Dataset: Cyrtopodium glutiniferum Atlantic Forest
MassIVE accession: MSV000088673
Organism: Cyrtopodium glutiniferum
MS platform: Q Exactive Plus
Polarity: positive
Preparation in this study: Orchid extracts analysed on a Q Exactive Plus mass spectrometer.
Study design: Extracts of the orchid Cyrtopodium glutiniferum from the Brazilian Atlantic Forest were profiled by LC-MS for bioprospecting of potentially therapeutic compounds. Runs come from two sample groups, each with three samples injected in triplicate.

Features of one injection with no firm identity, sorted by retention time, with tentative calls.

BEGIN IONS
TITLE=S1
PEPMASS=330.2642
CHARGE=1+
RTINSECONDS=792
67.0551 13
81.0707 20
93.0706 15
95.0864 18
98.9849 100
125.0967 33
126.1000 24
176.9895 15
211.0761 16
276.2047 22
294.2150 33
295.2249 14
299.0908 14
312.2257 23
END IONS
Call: C18H36NO4+; most likely C18H32O4 as [M+NH4]+. No structure assigned. Much of the strong signal is not assigned to this ion.

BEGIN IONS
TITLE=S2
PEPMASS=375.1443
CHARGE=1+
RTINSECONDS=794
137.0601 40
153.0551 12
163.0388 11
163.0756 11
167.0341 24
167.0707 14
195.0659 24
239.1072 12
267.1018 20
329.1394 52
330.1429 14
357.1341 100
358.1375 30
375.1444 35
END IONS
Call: C20H23O7+; most likely C20H22O7 as [M+H]+. No structure assigned. Estimated probability 0.95.
Ranked candidates for C20H22O7 [M+H]+: 0.20 Nortrachelogenin, COc1cc(CC2COC(=O)C2(O)Cc2ccc(O)c(OC)c2)ccc1O; 0.03 thujaplicatin, COc1cc(CC2COC(=O)C2Cc2cc(O)c(O)c(OC)c2)ccc1O; 0.77 something else
Assigned peaks: 375.1444 = C20H23O7+ (precursor); 329.1394 = C19H21O5+ (loss of CH2O2); 239.1072 = C16H15O2+ (loss of C4H8O5); 195.0659 = C10H11O4+ (loss of C10H12O3); 167.0707 = C9H11O3+; 167.0341 = C8H7O4+; 163.0756 = C10H11O2+; 153.0551 = C8H9O3+; 137.0601 = C8H9O2+

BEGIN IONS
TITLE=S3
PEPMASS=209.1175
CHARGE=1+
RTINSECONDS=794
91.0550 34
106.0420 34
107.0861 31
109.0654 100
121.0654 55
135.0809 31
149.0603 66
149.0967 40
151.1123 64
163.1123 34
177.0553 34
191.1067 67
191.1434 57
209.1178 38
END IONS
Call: C12H17O3+; most likely C12H16O3 as [M+H]+. No structure assigned. Estimated probability 0.71.
Assigned peaks: 209.1178 = C12H17O3+ (precursor); 163.1123 = C11H15O+ (loss of CH2O2); 151.1123 = C10H15O+ (loss of C2H2O2); 149.0967 = C10H13O+ (loss of C2H4O2); 149.0603 = C9H9O2+ (loss of C3H8O); 135.0809 = C9H11O+ (loss of C3H6O2); 121.0654 = C8H9O+ (loss of C4H8O2); 109.0654 = C7H9O+ (loss of C5H8O2); 107.0861 = C8H11+ (loss of C4H6O3); 106.0420 = C7H6O+•; 91.0550 = C7H7+ (loss of C5H10O3)

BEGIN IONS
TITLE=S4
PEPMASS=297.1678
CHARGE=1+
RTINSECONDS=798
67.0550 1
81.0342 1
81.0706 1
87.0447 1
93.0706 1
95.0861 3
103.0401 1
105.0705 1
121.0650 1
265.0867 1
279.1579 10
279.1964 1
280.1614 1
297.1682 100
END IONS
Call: Tentative composition C14H26NaO5+. Estimated probability 0.57.
Assigned peaks: 297.1682 = C14H26NaO5+ (precursor); 279.1579 = C14H24NaO4+ (loss of H2O); 121.0650 = C8H9O+ (loss of C6H17NaO4); 105.0705 = C8H9+ (loss of C6H17NaO5); 103.0401 = C4H7O3+ (loss of C10H19NaO2); 95.0861 = C7H11+; 93.0706 = C7H9+; 87.0447 = C4H7O2+; 81.0706 = C6H9+; 81.0342 = C5H5O+; 67.0550 = C5H7+

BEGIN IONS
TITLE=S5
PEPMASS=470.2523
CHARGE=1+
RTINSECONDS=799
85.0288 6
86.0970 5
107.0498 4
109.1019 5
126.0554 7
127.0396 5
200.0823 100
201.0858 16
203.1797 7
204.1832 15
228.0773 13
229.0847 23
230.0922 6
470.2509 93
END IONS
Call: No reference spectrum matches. No confident formula. By mass alone: 127.0396 C6H7O3+, 126.0554 C6H8NO2+, 85.0288 C4H5O2+.

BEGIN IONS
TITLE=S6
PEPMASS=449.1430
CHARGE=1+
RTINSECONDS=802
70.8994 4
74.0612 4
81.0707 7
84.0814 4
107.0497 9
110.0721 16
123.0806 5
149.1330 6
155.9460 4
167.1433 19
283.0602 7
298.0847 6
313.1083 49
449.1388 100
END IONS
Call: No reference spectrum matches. No confident formula. By mass alone: 149.1330 C11H17+, 110.0721 C5H8N3+, 107.0497 C7H7O+, 84.0814 C5H10N+, 81.0707 C6H9+.

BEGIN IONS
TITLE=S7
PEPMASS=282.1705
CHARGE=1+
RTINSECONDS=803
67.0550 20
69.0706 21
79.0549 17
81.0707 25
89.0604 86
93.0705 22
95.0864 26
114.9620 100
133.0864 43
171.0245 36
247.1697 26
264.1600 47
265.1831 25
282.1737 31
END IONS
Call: Composition C15H24NO4+; not identified further. Estimated probability 1.00.
Assigned peaks: 282.1737 = C15H24NO4+ (precursor); 264.1600 = C15H22NO3+ (loss of H2O); 95.0864 = C7H11+ (loss of C8H13NO4); 93.0705 = C7H9+ (loss of C8H15NO4); 81.0707 = C6H9+; 79.0549 = C6H7+; 69.0706 = C5H9+; 67.0550 = C5H7+

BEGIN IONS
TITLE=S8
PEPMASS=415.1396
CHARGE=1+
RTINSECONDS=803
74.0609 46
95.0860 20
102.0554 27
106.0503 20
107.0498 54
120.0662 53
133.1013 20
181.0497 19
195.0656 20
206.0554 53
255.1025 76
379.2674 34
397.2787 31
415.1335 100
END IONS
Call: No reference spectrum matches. No confident formula. By mass alone: 120.0662 C4H10NO3+, 107.0498 C7H7O+, 106.0503 C3H8NO3+, 102.0554 C4H8NO2+, 95.0860 C7H11+, 74.0609 C3H8NO+.

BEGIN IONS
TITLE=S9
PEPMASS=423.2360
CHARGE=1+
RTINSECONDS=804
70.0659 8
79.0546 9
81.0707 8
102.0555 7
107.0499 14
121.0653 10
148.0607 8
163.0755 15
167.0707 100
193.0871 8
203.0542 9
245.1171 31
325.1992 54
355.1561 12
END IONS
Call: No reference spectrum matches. No confident formula. By mass alone: 121.0653 C8H9O+, 107.0499 C7H7O+, 102.0555 C4H8NO2+, 81.0707 C6H9+, 79.0546 C6H7+, 70.0659 C4H8N+.

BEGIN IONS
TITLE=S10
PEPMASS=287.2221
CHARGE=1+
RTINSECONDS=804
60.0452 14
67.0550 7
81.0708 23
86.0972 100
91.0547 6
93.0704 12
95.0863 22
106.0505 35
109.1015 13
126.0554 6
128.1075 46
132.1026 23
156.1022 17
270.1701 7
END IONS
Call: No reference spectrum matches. No confident formula. By mass alone: 109.1015 C8H13+, 95.0863 C7H11+, 86.0972 C5H12N+, 81.0708 C6H9+, 67.0550 C5H7+, 60.0452 C2H6NO+.

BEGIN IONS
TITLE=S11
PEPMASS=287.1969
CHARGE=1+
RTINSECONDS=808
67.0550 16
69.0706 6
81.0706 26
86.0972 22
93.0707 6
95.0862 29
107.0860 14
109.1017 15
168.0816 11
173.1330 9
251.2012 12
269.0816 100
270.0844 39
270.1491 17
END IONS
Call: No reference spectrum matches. No confident formula. By mass alone: 109.1017 C8H13+, 107.0860 C8H11+, 95.0862 C7H11+, 93.0707 C7H9+, 86.0972 C5H12N+, 81.0706 C6H9+, 69.0706 C5H9+, 67.0550 C5H7+.

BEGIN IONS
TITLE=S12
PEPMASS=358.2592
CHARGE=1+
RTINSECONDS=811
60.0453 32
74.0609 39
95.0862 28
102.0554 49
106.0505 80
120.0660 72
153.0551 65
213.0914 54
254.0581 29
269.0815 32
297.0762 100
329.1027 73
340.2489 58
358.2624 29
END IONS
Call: C19H36NO5+; most likely C19H35NO5 as [M+H]+. No structure assigned. Estimated probability 0.98.
Assigned peaks: 358.2624 = C19H36NO5+ (precursor); 153.0551 = C8H9O3+; 120.0660 = C4H10NO3+; 106.0505 = C3H8NO3+; 102.0554 = C4H8NO2+; 95.0862 = C7H11+; 74.0609 = C3H8NO+; 60.0453 = C2H6NO+

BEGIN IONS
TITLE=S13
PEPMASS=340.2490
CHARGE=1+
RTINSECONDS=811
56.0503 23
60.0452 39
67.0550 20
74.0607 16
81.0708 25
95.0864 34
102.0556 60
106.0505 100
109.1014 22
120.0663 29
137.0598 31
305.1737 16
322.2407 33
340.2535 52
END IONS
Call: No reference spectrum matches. No confident formula. Neutral losses: H2O to 322.2407. By mass alone: 120.0663 C4H10NO3+, 109.1014 C8H13+, 106.0505 C3H8NO3+, 102.0556 C4H8NO2+, 95.0864 C7H11+, 81.0708 C6H9+, 74.0607 C3H8NO+, 67.0550 C5H7+, 56.0503 C3H6N+.

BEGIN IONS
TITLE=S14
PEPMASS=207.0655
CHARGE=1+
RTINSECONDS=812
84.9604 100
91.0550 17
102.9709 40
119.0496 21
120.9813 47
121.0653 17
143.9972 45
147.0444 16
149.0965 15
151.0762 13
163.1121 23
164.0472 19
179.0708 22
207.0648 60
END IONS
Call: Composition C11H11O4+; not identified further. Much of the strong signal is not assigned to this ion.

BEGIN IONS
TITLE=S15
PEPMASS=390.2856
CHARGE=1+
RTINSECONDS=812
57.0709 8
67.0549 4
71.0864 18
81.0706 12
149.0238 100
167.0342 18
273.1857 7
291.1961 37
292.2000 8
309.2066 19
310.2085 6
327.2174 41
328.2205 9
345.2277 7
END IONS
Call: Tentative composition C20H40NO6+. This spectrum alone may not be enough to confirm it. Estimated probability 0.56.
Assigned peaks: 327.2174 = C18H31O5+ (loss of C2H9NO); 291.1961 = C18H27O3+ (loss of C2H13NO3); 273.1857 = C18H25O2+ (loss of C2H15NO4); 167.0342 = C8H7O4+; 149.0238 = C8H5O3+; 81.0706 = C6H9+; 71.0864 = C5H11+; 67.0549 = C5H7+; 57.0709 = C4H9+

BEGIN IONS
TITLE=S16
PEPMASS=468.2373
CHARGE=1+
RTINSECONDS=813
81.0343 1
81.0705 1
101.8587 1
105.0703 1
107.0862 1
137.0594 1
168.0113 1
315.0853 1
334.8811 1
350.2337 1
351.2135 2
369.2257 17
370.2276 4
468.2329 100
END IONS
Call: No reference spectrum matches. No confident formula. By mass alone: 107.0862 C8H11+, 105.0703 C8H9+, 81.0343 C5H5O+.

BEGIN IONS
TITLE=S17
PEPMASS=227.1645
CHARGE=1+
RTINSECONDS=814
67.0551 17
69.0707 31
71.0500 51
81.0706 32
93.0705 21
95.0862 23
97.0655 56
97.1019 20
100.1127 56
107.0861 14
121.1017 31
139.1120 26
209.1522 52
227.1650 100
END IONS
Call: C13H23O3+; most likely C13H22O3 as [M+H]+. No structure assigned. Estimated probability 0.81.
Assigned peaks: 227.1650 = C13H23O3+ (precursor); 139.1120 = C9H15O+ (loss of C4H8O2); 121.1017 = C9H13+ (loss of C4H10O3); 107.0861 = C8H11+ (loss of C5H12O3); 97.1019 = C7H13+ (loss of C6H10O3); 97.0655 = C6H9O+ (loss of C7H14O2); 95.0862 = C7H11+ (loss of C6H12O3); 93.0705 = C7H9+ (loss of C6H14O3); 81.0706 = C6H9+ (loss of C7H14O3); 71.0500 = C4H7O+ (loss of C9H16O2); 69.0707 = C5H9+ (loss of C8H14O3); 67.0551 = C5H7+ (loss of C8H16O3)

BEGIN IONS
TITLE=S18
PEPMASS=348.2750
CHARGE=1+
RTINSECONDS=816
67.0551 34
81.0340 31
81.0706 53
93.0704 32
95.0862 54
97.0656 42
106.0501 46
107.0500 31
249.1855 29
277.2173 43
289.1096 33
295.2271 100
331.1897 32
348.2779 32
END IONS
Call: Tentative composition C18H38NO5+. Estimated probability 0.70.
Assigned peaks: 348.2779 = C18H38NO5+ (precursor); 277.2173 = C18H29O2+ (loss of H9NO3); 249.1855 = C16H25O2+ (loss of C2H13NO3); 107.0500 = C7H7O+; 106.0501 = C3H8NO3+; 97.0656 = C6H9O+; 95.0862 = C7H11+; 93.0704 = C7H9+; 81.0706 = C6H9+; 81.0340 = C5H5O+; 67.0551 = C5H7+

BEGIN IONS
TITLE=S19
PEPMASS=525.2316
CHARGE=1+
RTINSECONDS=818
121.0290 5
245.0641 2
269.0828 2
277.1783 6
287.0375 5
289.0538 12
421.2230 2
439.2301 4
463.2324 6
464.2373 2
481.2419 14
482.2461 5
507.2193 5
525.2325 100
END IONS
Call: C24H38NaO11+; most likely C24H38O11 as [M+Na]+. No structure assigned.

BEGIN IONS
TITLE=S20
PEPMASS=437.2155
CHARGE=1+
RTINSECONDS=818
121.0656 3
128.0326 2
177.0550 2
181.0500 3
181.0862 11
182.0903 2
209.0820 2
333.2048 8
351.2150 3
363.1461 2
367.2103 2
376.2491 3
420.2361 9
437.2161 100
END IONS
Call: Tentative composition C21H34NaO8+. Estimated probability 0.53.
Assigned peaks: 437.2161 = C21H34NaO8+ (precursor); 367.2103 = C18H32NaO6+ (loss of C3H2O2); 333.2048 = C18H30NaO4+ (loss of C3H4O4); 209.0820 = C11H13O4+; 181.0862 = C10H13O3+; 181.0500 = C9H9O4+; 177.0550 = C10H9O3+; 121.0656 = C8H9O+

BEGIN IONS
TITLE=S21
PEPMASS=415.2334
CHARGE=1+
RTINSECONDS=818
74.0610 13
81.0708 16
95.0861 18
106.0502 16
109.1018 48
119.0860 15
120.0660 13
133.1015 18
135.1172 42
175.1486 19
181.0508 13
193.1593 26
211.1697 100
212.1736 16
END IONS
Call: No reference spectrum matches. No confident formula. By mass alone: 135.1172 C10H15+, 133.1015 C10H13+, 120.0660 C4H10NO3+, 119.0860 C9H11+, 109.1018 C8H13+, 106.0502 C3H8NO3+, 95.0861 C7H11+, 81.0708 C6H9+.

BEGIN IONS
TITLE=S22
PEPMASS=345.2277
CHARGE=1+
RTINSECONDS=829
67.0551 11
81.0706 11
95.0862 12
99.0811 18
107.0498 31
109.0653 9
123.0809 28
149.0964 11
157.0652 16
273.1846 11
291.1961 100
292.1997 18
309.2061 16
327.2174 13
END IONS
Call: C18H33O6+; most likely C18H32O6 as [M+H]+. No structure assigned. Estimated probability 0.87.
Ranked candidates for C18H32O6 [M+H]+: 0.07 delta14-10-PhytoF, CCC(O)C=CC1OC(C(O)CCCCCCCC(=O)O)CC1O; 0.06 FA 18:2+4O, CCC(O)C1CC(O)C(C=CC(O)CCCCCCCC(=O)O)O1; 0.04 delta10-13-PhytoF, CCC1OC(C(O)C=CC(O)CCCCCCCC(=O)O)CC1O; 0.04 delta14-9-PhytoF, CCC(O)C=CC(O)C1CC(O)C(CCCCCCCC(=O)O)O1; 0.79 something else
Assigned peaks: 327.2174 = C18H31O5+ (loss of H2O); 291.1961 = C18H27O3+ (loss of 3 H2O); 157.0652 = C11H9O+ (loss of C7H24O5); 149.0964 = C10H13O+ (loss of C8H20O5); 123.0809 = C8H11O+; 109.0653 = C7H9O+; 107.0498 = C7H7O+; 99.0811 = C6H11O+; 95.0862 = C7H11+; 81.0706 = C6H9+; 67.0551 = C5H7+

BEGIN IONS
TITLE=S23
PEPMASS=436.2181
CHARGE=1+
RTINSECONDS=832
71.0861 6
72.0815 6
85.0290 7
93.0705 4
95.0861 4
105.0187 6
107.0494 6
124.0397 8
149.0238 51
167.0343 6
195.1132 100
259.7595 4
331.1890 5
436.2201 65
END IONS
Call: Composition C19H34NO10+; not identified further. This scan alone may not settle the call.

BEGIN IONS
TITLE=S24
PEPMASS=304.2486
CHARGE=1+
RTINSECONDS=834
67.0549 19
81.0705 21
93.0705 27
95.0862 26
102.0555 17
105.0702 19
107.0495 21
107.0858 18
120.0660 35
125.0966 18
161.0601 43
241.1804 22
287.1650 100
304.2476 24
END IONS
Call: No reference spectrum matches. No confident formula. By mass alone: 120.0660 C4H10NO3+, 102.0555 C4H8NO2+, 95.0862 C7H11+, 93.0705 C7H9+, 81.0705 C6H9+, 67.0549 C5H7+.

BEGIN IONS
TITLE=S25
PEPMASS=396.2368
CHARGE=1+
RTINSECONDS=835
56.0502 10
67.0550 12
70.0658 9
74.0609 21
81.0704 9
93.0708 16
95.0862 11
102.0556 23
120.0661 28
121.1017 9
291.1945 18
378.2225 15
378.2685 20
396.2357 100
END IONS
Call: C19H35NNaO6+; most likely C19H35NO6 as [M+Na]+. No structure assigned. Estimated probability 0.81.
Ranked candidates for C19H35NO6 [M+Na]+: 0.10 O=C(O)CCCCCCCCCCCCCCC(=O)NC(CO)C(=O)O (in silico); 0.03 3-hydroxytetradecanoyl glutamic acid, CCCCCCCCCCCC(O)CC(=O)NC(CCC(=O)O)C(=O)O (in silico); 0.87 something else
Assigned peaks: 396.2357 = C19H35NNaO6+ (precursor); 291.1945 = C16H28NaO3+ (loss of C3H7NO3); 121.1017 = C9H13+; 120.0661 = C4H10NO3+; 102.0556 = C4H8NO2+; 95.0862 = C7H11+; 93.0708 = C7H9+; 81.0704 = C6H9+; 74.0609 = C3H8NO+; 70.0658 = C4H8N+; 67.0550 = C5H7+; 56.0502 = C3H6N+

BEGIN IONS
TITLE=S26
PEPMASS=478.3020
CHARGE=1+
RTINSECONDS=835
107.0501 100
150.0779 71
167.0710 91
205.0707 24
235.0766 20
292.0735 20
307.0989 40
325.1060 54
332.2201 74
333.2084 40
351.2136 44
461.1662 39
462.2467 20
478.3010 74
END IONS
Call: Composition C23H44NO9+; not identified further. This scan alone may not settle the call. Estimated probability 0.97.
Assigned peaks: 478.3010 = C23H44NO9+ (precursor); 333.2084 = C20H29O4+ (loss of C3H15NO5); 235.0766 = C16H11O2+; 167.0710 = C9H11O3+; 150.0779 = C5H12NO4+; 107.0501 = C7H7O+

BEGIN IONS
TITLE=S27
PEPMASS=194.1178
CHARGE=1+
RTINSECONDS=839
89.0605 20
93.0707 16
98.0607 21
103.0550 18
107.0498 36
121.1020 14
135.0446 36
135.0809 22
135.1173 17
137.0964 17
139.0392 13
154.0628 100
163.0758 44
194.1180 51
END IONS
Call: Composition C11H16NO2+; not identified further. Estimated probability 0.99.
Assigned peaks: 194.1180 = C11H16NO2+ (precursor); 163.0758 = C10H11O2+ (loss of CH5N); 137.0964 = C9H13O+ (loss of C2H3NO); 135.1173 = C10H15+ (loss of CHNO2); 135.0809 = C9H11O+ (loss of C2H5NO); 135.0446 = C8H7O2+ (loss of C3H9N); 121.1020 = C9H13+ (loss of C2H3NO2); 107.0498 = C7H7O+ (loss of C4H9NO); 103.0550 = C8H7+ (loss of C3H9NO2); 98.0607 = C5H8NO+ (loss of C6H8O); 93.0707 = C7H9+ (loss of C4H7NO2)

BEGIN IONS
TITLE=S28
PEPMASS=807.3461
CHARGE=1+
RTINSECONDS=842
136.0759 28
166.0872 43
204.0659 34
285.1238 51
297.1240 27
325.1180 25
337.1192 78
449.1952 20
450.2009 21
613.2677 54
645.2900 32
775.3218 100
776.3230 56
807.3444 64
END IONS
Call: [M+H]+ of C41H50N4O13; a weak lead is C=CC1=C(C)C(Cc2[nH]c(C3c4[nH]c(Cc5[nH]c(C=O)c(C)c5CCOC5OC(CO)C(O)C(O)C5O)c(C)c4C(=O)C3C(=O)OC)c(CCC(=O)O)c2C)NC1=O or something close to it. Class: Tetrapyrroles and derivatives. Estimated probability 0.52.
Ranked candidates for C41H50N4O13 [M+H]+: 0.41 C=CC1=C(C)C(Cc2[nH]c(C3c4[nH]c(Cc5[nH]c(C=O)c(C)c5CCOC5OC(CO)C(O)C(O)C5O)c(C)c4C(=O)C3C(=O)OC)c(CCC(=O)O)c2C)NC1=O; 0.59 something else
Assigned peaks: 807.3444 = C41H51N4O13+ (precursor); 775.3218 = C40H47N4O12+ (loss of CH4O); 450.2009 = C19H32NO11+; 449.1952 = C22H29N2O8+; 337.1192 = C19H17N2O4+; 325.1180 = C15H19NO7+•; 204.0659 = C11H10NO3+; 166.0872 = C9H12NO2+; 136.0759 = C8H10NO+

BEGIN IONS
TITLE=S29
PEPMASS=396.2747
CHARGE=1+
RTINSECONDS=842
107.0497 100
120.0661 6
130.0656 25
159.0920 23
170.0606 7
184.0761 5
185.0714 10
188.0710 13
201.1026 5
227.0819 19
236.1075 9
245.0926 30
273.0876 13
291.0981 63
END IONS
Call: C22H38NO5+; most likely C22H37NO5 as [M+H]+. No structure assigned.
